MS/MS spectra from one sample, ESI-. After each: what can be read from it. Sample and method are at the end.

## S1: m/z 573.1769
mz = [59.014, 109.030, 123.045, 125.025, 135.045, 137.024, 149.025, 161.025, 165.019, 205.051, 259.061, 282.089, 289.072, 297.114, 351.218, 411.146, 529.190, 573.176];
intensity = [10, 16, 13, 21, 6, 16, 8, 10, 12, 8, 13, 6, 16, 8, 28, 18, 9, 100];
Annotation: Likely formula C32H30O10 ([M-H]-, ion C32H29O10-). Estimated probability 0.98. Collision energy 27.5.

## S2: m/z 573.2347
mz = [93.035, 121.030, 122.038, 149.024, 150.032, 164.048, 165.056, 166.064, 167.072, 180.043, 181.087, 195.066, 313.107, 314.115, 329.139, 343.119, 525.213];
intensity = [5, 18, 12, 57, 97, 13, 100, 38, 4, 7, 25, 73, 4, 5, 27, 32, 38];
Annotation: [M-H]- of C30H38O11; best candidate, uncertain: COc1cc(C(O)C(CO)Oc2ccc(C(O)C(CO)Oc3ccc(CCCO)cc3OC)cc2OC)ccc1O. Likely class: Dibenzylbutane lignans. Estimated probability 0.70. Collision energy 27.5.
Candidates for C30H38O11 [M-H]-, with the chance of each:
  COc1cc(C(O)C(CO)Oc2ccc(C(O)C(CO)Oc3ccc(CCCO)cc3OC)cc2OC)ccc1O: 0.70
  not listed: 0.30

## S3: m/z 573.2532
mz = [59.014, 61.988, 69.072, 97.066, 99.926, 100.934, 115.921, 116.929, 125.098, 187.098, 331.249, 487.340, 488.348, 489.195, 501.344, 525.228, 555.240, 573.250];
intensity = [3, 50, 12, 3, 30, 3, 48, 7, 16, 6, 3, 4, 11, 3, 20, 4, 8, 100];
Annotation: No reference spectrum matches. No formula scored well. Fragments with one fitting formula: 125.098 C8H13O-, 97.066 C6H9O-, 59.014 C2H3O2-. Collision energy 27.5.

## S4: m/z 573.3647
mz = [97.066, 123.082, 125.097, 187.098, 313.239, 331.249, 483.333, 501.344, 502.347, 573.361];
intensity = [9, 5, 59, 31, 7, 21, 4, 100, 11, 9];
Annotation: Tentative composition C30H53O10-. Estimated probability 0.83. Collision energy 27.5.

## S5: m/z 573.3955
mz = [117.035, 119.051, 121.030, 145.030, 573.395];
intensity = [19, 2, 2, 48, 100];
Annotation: Likely formula C38H54O4 ([M-H]-, ion C38H53O4-). Estimated probability 0.84. Collision energy 27.5.

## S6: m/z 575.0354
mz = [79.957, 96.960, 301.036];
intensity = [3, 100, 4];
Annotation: Reads as inorganic or metal-containing ion. Estimated probability 0.80. Collision energy 27.5.

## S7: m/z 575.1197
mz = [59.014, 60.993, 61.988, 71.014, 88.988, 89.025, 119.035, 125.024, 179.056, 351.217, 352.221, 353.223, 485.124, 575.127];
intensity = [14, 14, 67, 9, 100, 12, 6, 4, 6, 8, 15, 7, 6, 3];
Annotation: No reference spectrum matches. No formula scored well. Fragments with one fitting formula: 89.025 C3H5O3-, 71.014 C3H3O2-, 59.014 C2H3O2-. Collision energy 27.5.

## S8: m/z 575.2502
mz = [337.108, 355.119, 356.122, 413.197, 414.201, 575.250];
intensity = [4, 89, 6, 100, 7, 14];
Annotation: Likely formula C30H40O11 ([M-H]-, ion C30H39O11-). Estimated probability 0.72. Collision energy 27.5.

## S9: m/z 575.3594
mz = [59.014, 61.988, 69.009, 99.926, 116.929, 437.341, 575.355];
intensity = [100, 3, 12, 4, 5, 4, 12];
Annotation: Likely formula C33H52O8 ([M-H]-, ion C33H51O8-). Estimated probability 0.78. Collision energy 27.5.

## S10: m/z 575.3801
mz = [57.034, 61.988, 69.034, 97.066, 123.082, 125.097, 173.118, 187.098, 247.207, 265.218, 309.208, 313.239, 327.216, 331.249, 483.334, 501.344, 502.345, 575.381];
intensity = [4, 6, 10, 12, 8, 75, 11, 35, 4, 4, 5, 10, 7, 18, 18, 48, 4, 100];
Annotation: Tentative composition C30H55O10-. Estimated probability 0.63. Collision energy 27.5.

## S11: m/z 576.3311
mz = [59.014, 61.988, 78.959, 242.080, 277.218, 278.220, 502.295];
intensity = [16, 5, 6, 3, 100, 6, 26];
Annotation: Likely formula C26H48NO7P ([M+CH3COO]-, ion C28H51NO9P-). Estimated probability 0.85. Collision energy 27.5.

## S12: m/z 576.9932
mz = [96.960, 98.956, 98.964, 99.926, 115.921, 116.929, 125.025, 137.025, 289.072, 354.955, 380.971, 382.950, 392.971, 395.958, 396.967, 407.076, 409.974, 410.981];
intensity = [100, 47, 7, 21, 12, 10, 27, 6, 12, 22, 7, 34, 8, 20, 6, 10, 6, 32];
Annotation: Reads as inorganic or metal-containing ion. Estimated probability 0.80. Collision energy 27.5.

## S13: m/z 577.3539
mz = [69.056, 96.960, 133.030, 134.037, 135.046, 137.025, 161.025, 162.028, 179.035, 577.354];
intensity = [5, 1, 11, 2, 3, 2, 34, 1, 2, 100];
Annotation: Likely formula C36H50O6 ([M-H]-, ion C36H49O6-). Estimated probability 0.83. Collision energy 27.5.
Candidates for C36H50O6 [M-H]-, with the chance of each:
  CC1CCC2(OC1)OC1CC3C4CCC5CC(OC(=O)C=Cc6ccc(O)c(O)c6)CCC5(C)C4CCC3(C)C1C2C: 0.35
  not listed: 0.65

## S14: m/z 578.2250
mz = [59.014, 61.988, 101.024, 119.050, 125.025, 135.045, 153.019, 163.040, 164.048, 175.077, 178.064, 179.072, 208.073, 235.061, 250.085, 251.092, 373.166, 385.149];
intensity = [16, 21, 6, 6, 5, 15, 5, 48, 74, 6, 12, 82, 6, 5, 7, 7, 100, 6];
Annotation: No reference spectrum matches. Tentative formulas, best first: C29H40NO7S2- (97% of fragment height). Fragments with one fitting formula: 101.024 C4H5O3-, 59.014 C2H3O2-. Collision energy 27.5.

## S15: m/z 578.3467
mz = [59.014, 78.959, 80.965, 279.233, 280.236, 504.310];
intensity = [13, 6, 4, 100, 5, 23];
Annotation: A weak lead: LPC 18:2, C26H50NO7P, [M+CH3COO]-. Estimated probability 0.50. Collision energy 27.5.

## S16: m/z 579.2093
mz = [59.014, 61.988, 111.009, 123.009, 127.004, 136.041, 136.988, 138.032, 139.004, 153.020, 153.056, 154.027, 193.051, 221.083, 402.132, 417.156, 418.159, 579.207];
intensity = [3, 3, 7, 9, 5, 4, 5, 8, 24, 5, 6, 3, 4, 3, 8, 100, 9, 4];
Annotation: Peaks explained: 417.156 C22H25O8-, 153.056 C8H9O3-, 111.009 C5H3O3-. Tentative composition C28H35O13-. Estimated probability 0.61. Collision energy 27.5.

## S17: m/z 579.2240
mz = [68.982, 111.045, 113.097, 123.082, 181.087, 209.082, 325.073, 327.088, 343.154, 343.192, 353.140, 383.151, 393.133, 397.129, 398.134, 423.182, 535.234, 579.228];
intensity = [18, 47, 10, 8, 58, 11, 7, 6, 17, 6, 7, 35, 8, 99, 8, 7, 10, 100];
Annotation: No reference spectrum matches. Tentative formulas, best first: C32H35O10- (87% of fragment height). The first would be C32H36O10 as [M-H]-. If C32H35O10-: fragment formulas: 397.129 C22H21O7-, 383.151 C22H23O6-, 343.154 C20H23O5-, 209.082 C11H13O4-, 181.087 C10H13O3-, 111.045 C6H7O2-. Collision energy 27.5.

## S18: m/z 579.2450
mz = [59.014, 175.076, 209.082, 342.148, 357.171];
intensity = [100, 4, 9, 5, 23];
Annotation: Likely formula C27H36O10 ([M+CH3COO]-, ion C29H39O12-). Estimated probability 0.76. Collision energy 27.5.
Candidates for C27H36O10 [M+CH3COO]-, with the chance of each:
  COc1ccc(CC2COCC2Cc2ccc(OC3OC(CO)C(O)C(O)C3O)c(OC)c2)cc1OC (in silico): 0.14
  not listed: 0.86

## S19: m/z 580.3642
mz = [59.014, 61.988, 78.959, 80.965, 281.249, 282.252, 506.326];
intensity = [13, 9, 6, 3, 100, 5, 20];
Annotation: Fragment formulas: 506.326 C25H49NO7P-, 281.249 C18H33O2-, 59.014 C2H3O2-. A weak lead: LPC 18:1, C26H52NO7P, [M+CH3COO]-. Estimated probability 0.58. Collision energy 27.5.

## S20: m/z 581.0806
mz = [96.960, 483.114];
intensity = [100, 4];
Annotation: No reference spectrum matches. Tentative formulas, best first: C26H21N4O8S2- (100% of fragment height). Collision energy 27.5.

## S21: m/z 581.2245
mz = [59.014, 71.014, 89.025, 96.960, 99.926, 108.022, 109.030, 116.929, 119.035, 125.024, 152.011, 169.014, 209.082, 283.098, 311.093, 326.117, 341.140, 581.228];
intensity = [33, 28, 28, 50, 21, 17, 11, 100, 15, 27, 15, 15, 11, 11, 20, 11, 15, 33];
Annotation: Tentative composition C28H37O13-. Estimated probability 0.60. Collision energy 27.5.

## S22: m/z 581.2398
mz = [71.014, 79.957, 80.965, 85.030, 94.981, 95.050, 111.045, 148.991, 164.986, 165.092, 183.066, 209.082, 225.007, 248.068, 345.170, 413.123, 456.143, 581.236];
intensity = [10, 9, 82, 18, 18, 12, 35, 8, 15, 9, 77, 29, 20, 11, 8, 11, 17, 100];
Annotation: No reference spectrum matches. No formula scored well. Fragments with one fitting formula: 111.045 C6H7O2-, 95.050 C6H7O-, 85.030 C4H5O2-. Collision energy 27.5.

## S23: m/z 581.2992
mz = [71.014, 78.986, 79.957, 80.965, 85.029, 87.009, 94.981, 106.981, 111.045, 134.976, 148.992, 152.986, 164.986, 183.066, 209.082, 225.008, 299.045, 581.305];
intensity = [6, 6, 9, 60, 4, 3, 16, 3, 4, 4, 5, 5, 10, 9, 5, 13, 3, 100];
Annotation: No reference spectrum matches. Tentative formulas, best first: C27H49O11S- (97% of fragment height). Fragments with one fitting formula: 111.045 C6H7O2-, 85.029 C4H5O2-, 71.014 C3H3O2-. Collision energy 27.5.

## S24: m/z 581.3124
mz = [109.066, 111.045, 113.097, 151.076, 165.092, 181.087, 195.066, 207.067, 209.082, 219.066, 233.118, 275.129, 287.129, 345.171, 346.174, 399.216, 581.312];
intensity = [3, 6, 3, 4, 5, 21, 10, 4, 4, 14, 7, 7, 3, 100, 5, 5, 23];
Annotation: Likely formula C34H46O8 ([M-H]-, ion C34H45O8-). Estimated probability 0.73. Collision energy 27.5.

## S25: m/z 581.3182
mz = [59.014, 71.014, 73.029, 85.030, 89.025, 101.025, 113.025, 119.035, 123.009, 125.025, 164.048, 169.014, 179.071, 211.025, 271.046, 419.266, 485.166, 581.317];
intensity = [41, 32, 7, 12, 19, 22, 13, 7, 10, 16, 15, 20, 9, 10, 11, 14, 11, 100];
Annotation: Main product ions: 71.014 C3H3O2-, 59.014 C2H3O2-. Tentative composition C27H49O13-. Estimated probability 0.60. Collision energy 27.5.

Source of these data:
Source given for the study: Callistemon rigidus
MS platform: Q Exactive
Data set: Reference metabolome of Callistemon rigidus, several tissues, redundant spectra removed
